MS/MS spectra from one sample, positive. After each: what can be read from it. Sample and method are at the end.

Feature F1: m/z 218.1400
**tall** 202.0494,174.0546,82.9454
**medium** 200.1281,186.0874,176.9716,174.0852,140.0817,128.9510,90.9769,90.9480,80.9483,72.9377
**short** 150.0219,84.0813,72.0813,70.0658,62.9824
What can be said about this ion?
Ion formula C10H20NO4+; adduct and structure open. A better scan would help confirm this. Some main peaks are unassigned, so the spectrum may be mixed. Retention time: 0.5 min.

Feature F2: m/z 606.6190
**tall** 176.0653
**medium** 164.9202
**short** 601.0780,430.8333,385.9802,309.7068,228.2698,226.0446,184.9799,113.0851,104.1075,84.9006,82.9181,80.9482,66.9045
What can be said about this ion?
Reads as inorganic or metal-containing ion. A better scan would help confirm this. Estimated probability 0.78. Retention time: 0.5 min.

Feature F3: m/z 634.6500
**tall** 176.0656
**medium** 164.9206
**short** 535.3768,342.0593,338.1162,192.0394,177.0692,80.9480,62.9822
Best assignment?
Reads as inorganic or metal-containing ion. A better scan would help confirm this. Estimated probability 0.78. Retention time: 0.5 min.

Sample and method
Sample origin: Papio
Instrument: Q Exactive
Preparation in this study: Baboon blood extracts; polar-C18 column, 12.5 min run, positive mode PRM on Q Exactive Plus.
Material: blood
Method: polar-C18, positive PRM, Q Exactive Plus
Study: Massive UTEP BB Pos PRM 04192019
